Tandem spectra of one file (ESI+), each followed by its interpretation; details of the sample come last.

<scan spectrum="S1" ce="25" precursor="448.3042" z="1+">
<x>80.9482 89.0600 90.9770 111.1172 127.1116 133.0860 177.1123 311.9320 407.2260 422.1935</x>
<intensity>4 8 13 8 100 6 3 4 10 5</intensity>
<label>"" "" "" "C8H15+" "C8H15O+" "" "" "" "" ""</label>
</scan>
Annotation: Ion formula probably C26H42NO5+. Confidence 0.59. tR 103 s.

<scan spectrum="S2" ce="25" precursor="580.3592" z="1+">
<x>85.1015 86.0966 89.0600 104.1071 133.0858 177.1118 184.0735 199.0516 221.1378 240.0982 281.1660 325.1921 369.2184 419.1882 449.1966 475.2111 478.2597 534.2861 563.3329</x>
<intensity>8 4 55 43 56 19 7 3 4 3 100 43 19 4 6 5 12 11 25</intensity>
<label>"C6H13+" "" "" "" "" "" "C6H15ClNO3+" "" "" "" "C17H26ClO+" "" "" "" "" "" "" "" ""</label>
</scan>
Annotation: Ion formula probably C29H55ClNO8+. Confidence 0.79. tR 104 s.

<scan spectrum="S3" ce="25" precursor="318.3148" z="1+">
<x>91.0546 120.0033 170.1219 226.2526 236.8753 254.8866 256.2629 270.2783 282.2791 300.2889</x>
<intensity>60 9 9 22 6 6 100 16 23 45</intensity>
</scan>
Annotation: Ion formula probably C22H40N+. Another ion of the same compound would help confirm this. The spectrum may be mixed. tR 105 s.

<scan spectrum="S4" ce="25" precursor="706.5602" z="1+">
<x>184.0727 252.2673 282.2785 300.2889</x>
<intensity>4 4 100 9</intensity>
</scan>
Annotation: Tentative formulas, best first: C42H76NO7+ 0.75. Top candidate: [M+H]+ of C42H75NO7. tR 107 s.

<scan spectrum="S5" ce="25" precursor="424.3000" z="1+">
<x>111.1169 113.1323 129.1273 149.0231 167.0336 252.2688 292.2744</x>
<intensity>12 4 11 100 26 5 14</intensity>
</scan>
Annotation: Tentative formulas, best first: C21H47NO3PS+ 0.20. By mass alone: 149.0231 C8H5O3+, 129.1273 C8H17O+, 111.1169 C8H15+. Often a marker: 149.0231 (phthalate); isomers are possible. tR 107 s.

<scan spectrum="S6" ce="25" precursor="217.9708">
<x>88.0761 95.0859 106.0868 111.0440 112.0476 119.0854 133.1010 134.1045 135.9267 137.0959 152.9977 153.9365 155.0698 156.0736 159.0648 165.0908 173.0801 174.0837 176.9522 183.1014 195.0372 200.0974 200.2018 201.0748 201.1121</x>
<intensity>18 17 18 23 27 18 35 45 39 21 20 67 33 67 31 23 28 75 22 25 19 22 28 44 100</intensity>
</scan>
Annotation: Unknown. tR 109 s.

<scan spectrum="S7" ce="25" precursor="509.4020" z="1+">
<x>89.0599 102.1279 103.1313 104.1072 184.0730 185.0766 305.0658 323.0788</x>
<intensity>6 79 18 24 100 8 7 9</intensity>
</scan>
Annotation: By mass alone: 104.1072 C5H14NO+, 102.1279 C6H16N+, 89.0599 C4H9O2+. Often a marker: 104.1072 (choline); isomers are possible. The spectrum may be mixed. tR 110 s.

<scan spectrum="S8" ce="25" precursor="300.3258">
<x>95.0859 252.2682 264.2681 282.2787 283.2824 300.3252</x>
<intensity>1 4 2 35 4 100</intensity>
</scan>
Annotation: Ion formula probably C19H42NO+. This spectrum alone may not be enough to confirm it. tR 111 s.

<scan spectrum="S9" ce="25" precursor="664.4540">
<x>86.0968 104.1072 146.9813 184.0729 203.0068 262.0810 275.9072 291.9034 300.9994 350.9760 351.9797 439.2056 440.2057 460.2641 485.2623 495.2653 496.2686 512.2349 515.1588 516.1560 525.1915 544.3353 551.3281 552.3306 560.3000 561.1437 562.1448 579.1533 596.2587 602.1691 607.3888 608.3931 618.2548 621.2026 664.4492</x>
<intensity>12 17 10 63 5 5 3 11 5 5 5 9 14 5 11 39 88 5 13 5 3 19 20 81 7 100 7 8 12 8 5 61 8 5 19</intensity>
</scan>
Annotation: Mass differences fit C4H8 to 608.3931. By mass alone: 104.1072 C5H14NO+, 86.0968 C5H12N+. Often a marker: 104.1072 (choline); isomers are possible. tR 111 s.

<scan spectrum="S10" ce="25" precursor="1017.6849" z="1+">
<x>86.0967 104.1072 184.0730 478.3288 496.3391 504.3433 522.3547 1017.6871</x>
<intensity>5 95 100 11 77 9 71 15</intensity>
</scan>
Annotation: By mass alone: 104.1072 C5H14NO+, 86.0967 C5H12N+. Often a marker: 104.1072 (choline); isomers are possible. tR 115 s.

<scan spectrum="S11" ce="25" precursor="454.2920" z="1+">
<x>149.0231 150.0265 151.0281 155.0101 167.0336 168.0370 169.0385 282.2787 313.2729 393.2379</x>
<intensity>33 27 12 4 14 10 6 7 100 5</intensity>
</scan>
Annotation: Ion formula C21H45NO7P+; adduct and structure open. The spectrum may be mixed. tR 116 s.

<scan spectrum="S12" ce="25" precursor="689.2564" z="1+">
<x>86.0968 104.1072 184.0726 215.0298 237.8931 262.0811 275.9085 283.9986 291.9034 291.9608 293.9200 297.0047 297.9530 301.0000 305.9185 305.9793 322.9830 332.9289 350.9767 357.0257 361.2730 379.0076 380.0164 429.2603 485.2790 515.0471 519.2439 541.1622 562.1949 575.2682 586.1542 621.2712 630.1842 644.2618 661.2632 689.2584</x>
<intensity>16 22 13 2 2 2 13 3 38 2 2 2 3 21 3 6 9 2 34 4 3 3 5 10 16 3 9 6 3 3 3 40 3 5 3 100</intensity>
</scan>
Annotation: By mass alone: 104.1072 C5H14NO+, 86.0968 C5H12N+. Often a marker: 104.1072 (choline); isomers are possible. tR 120 s.

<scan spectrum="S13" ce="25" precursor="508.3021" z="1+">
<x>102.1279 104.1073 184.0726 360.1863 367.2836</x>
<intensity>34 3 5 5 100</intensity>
<label>"C6H16N+" "" "C5H15NO4P+" "" "C22H39O4+ loss of C2H8NO4P"</label>
</scan>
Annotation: A weak lead: PE 19:1, C24H46NO8P, [M+H]+. Confidence 0.86. The spectrum may be mixed. tR 121 s.

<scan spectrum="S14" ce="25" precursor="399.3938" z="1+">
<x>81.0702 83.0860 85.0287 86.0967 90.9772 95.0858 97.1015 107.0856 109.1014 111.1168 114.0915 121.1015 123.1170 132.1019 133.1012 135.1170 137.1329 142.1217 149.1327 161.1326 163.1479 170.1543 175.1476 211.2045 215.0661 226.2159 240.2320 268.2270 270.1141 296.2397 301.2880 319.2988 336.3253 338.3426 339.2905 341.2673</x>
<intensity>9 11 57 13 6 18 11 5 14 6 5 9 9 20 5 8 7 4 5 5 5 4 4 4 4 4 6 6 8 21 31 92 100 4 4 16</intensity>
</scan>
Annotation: Tentative formulas, best first: C24H51N2O2+ 0.59. Top candidate: [M+H]+ of C24H50N2O2. If C24H51N2O2+: fragments: 338.3426 C22H44NO+, 336.3253 C22H42NO+, 240.2320 C15H30NO+, 175.1476 C13H19+, 170.1543 C10H20NO+, 163.1479 C12H19+, 161.1326 C12H17+, 149.1327 C11H17+, 137.1329 C10H17+, 135.1170 C10H15+, 133.1012 C10H13+, 132.1019 C6H14NO2+, 123.1170 C9H15+, 121.1015 C9H13+, 114.0915 C6H12NO+, 111.1168 C8H15+, 109.1014 C8H13+, 107.0856 C8H11+, 97.1015 C7H13+, 95.0858 C7H11+, 86.0967 C5H12N+, 85.0287 C4H5O2+, 83.0860 C6H11+, 81.0702 C6H9+. tR 121 s.

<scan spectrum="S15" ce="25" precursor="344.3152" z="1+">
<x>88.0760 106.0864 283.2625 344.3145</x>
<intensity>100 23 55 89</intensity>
<label>"C4H10NO+" "C4H12NO2+" "C18H35O2+ loss of C2H7NO" "C20H42NO3+ precursor"</label>
</scan>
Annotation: [M+H]+ of C20H41NO3; a weak lead is N,N-bis(2-hydroxyethyl)hexadecanamide, CCCCCCCCCCCCCCCC(=O)N(CCO)CCO or something close to it. Likely class: Fatty Acyls. Confidence 0.65. tR 123 s.
Ranked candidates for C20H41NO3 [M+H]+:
N,N-bis(2-hydroxyethyl)hexadecanamide, CCCCCCCCCCCCCCCC(=O)N(CCO)CCO: 0.65
2-(2-hydroxyethylamino)ethyl hexadecanoate, CCCCCCCCCCCCCCCC(=O)OCCNCCO (in silico): 0.04
none of these: 0.31

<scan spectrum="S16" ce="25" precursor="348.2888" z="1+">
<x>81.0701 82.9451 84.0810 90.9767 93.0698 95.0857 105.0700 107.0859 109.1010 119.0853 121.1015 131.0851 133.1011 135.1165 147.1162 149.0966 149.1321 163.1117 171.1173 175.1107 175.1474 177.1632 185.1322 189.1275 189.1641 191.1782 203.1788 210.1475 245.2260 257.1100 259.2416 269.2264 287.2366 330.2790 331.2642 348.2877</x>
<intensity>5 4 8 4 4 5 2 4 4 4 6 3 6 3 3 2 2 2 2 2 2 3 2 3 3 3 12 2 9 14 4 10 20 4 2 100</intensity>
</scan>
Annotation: Mass differences fit NH3 to 331.2642, H2O to 330.2790. By mass alone: 163.1117 C11H15O+, 149.1321 C11H17+, 149.0966 C10H13O+, 135.1165 C10H15+, 133.1011 C10H13+, 121.1015 C9H13+, 119.0853 C9H11+, 109.1010 C8H13+, 107.0859 C8H11+, 105.0700 C8H9+, 95.0857 C7H11+, 93.0698 C7H9+, 84.0810 C5H10N+, 81.0701 C6H9+. Often a marker: 84.0810 (lysine or pipecolate immonium); isomers are possible. tR 123 s.

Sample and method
Organism or sample type: Homo sapiens
Acquired on: ABI Sciex 6600 TripleTOF
Study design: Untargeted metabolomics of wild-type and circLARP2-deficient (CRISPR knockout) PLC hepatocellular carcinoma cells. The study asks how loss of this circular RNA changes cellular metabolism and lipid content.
Genotype: wild type
Strain: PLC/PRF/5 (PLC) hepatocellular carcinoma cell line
Material: Cultured cells
This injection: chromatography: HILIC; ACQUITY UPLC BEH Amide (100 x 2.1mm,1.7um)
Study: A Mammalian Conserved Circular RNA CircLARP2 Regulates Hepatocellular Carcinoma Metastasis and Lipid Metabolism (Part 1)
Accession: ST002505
